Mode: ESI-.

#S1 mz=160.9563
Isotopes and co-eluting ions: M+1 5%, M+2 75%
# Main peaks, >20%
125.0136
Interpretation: Tentative composition C6H3Cl2O-. May be an in-source fragment. Much of the strong signal is not assigned to this ion. It comes off at 54.7 min. Collision energy 35.

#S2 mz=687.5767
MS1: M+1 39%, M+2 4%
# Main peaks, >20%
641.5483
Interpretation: Likely inorganic or metal-containing ion. This scan alone may not settle the call. It comes off at 54.6 min. Collision energy 35.

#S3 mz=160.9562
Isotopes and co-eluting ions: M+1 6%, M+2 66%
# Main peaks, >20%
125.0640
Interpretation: Tentative composition C6H3Cl2O-. May be an in-source fragment. Much of the strong signal is not assigned to this ion. It comes off at 54.8 min. Collision energy 35.

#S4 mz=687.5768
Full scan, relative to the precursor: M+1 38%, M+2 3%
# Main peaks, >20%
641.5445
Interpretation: Likely inorganic or metal-containing ion. This scan alone may not settle the call. It comes off at 54.6 min. Collision energy 35.

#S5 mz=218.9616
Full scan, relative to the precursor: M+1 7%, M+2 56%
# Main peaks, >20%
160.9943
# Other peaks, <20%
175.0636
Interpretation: Tentative composition C8H5Cl2O3-. This scan alone may not settle the call. Much of the strong signal is not assigned to this ion. It comes off at 54.6 min. Collision energy 35.

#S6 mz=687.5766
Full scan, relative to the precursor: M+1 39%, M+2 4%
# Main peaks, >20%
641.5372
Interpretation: Likely inorganic or metal-containing ion. This scan alone may not settle the call. It comes off at 54.5 min. Collision energy 35.

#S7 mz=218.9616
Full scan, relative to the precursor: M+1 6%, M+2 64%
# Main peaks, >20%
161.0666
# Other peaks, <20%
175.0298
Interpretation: Tentative composition C8H5Cl2O3-. This scan alone may not settle the call. Much of the strong signal is not assigned to this ion. It comes off at 54.7 min. Collision energy 35.

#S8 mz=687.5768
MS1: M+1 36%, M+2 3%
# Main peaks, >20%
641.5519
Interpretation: Likely inorganic or metal-containing ion. This scan alone may not settle the call. It comes off at 54.6 min. Collision energy 35.

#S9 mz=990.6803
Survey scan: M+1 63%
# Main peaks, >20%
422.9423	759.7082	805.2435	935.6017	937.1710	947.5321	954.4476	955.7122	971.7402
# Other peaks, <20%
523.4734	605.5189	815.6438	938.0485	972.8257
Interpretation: Tentative composition C56H97NO11P-. This scan alone may not settle the call. Much of the strong signal is not assigned to this ion. It comes off at 54.5 min. Collision energy 35.

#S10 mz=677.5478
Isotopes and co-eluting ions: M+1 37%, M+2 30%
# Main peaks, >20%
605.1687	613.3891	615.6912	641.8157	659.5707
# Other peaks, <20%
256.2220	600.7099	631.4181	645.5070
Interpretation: Likely inorganic or metal-containing ion. It comes off at 54.7 min. Collision energy 35.

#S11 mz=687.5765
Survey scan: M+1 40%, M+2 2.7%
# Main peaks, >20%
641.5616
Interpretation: Likely inorganic or metal-containing ion. This scan alone may not settle the call. It comes off at 54.5 min. Collision energy 35.

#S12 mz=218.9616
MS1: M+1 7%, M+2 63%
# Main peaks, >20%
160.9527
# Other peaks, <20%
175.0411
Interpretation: Tentatively 2,4-Dichlorophenoxyacetic acid, O=C(O)COc1ccc(Cl)cc1Cl (C8H6Cl2O3, [M-H]-). Much of the strong signal is not assigned to this ion. It comes off at 54.5 min. Collision energy 35.

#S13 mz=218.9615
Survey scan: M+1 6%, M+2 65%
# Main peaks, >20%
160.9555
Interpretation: Tentatively 2,4-Dichlorophenoxyacetic acid, O=C(O)COc1ccc(Cl)cc1Cl (C8H6Cl2O3, [M-H]-). It comes off at 54.8 min. Collision energy 35.
Chance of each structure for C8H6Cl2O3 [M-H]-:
2,4-Dichlorophenoxyacetic acid, O=C(O)COc1ccc(Cl)cc1Cl: 0.56
other: 0.44
Assigned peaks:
160.9555 = C6H3Cl2O- (loss of C2H2O2)

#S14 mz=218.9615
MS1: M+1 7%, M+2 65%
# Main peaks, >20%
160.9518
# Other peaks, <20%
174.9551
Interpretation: Tentatively 2,4-Dichlorophenoxyacetic acid, O=C(O)COc1ccc(Cl)cc1Cl (C8H6Cl2O3, [M-H]-). Much of the strong signal is not assigned to this ion. It comes off at 54.8 min. Collision energy 35.

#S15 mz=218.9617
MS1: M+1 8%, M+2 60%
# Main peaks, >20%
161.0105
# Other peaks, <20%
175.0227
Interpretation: Tentative composition C8H5Cl2O3-. This scan alone may not settle the call. Much of the strong signal is not assigned to this ion. It comes off at 54.7 min. Collision energy 35.

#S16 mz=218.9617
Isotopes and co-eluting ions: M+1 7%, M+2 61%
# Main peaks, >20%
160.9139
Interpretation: Tentative composition C8H5Cl2O3-. This scan alone may not settle the call. Much of the strong signal is not assigned to this ion. It comes off at 54.5 min. Collision energy 35.

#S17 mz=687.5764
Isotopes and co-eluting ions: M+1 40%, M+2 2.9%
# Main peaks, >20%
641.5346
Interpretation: Likely inorganic or metal-containing ion. This scan alone may not settle the call. It comes off at 54.8 min. Collision energy 35.

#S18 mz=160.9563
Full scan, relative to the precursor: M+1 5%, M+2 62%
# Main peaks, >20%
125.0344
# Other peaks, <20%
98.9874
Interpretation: Tentative composition C6H3Cl2O-. May be an in-source fragment. Much of the strong signal is not assigned to this ion. It comes off at 54.5 min. Collision energy 35.

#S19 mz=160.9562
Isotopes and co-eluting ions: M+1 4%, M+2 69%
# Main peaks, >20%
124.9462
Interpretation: Tentative composition C6H3Cl2O-. May be an in-source fragment. Much of the strong signal is not assigned to this ion. It comes off at 54.8 min. Collision energy 35.

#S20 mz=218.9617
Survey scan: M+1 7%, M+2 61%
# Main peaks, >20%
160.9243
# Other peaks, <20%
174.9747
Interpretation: Composition C8H5Cl2O3-; not identified further. This scan alone may not settle the call. Much of the strong signal is not assigned to this ion. It comes off at 54.7 min. Collision energy 35.

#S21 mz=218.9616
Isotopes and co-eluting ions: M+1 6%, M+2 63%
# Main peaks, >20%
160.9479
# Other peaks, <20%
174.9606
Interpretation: Tentative composition C8H5Cl2O3-. Much of the strong signal is not assigned to this ion. It comes off at 54.7 min. Collision energy 35.

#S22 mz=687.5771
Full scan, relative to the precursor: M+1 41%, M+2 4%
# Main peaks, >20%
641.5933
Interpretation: Likely inorganic or metal-containing ion. This scan alone may not settle the call. It comes off at 54.7 min. Collision energy 35.

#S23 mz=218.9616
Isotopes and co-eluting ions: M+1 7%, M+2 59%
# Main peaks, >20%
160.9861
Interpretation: Tentative composition C8H5Cl2O3-. Much of the strong signal is not assigned to this ion. It comes off at 54.5 min. Collision energy 35.

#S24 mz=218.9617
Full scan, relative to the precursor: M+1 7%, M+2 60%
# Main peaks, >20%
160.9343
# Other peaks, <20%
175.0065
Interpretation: Composition C8H5Cl2O3-; not identified further. This scan alone may not settle the call. Much of the strong signal is not assigned to this ion. It comes off at 54.6 min. Collision energy 35.

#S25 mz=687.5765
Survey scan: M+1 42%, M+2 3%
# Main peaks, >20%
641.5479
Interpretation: Likely inorganic or metal-containing ion. This scan alone may not settle the call. It comes off at 54.7 min. Collision energy 35.

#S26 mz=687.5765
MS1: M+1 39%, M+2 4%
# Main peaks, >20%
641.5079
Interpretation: Likely inorganic or metal-containing ion. This scan alone may not settle the call. It comes off at 54.7 min. Collision energy 35.

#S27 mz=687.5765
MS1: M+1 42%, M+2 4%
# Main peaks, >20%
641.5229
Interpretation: Likely inorganic or metal-containing ion. This scan alone may not settle the call. It comes off at 54.8 min. Collision energy 35.

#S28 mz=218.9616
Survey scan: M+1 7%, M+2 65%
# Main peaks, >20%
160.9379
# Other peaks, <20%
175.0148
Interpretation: Tentative composition C8H5Cl2O3-. Much of the strong signal is not assigned to this ion. It comes off at 54.6 min. Collision energy 35.

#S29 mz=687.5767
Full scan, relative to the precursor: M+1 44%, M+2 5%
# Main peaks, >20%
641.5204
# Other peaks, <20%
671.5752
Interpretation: Likely inorganic or metal-containing ion. This scan alone may not settle the call. It comes off at 54.5 min. Collision energy 35.

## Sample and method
Listed for the study as a whole: Jatropha curcas, blank sample
MS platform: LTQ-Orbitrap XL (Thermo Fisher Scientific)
Sample: dev stage: stage 2; tissue: fruit; isolate: KDRI2022_SE15_JC0002
Study: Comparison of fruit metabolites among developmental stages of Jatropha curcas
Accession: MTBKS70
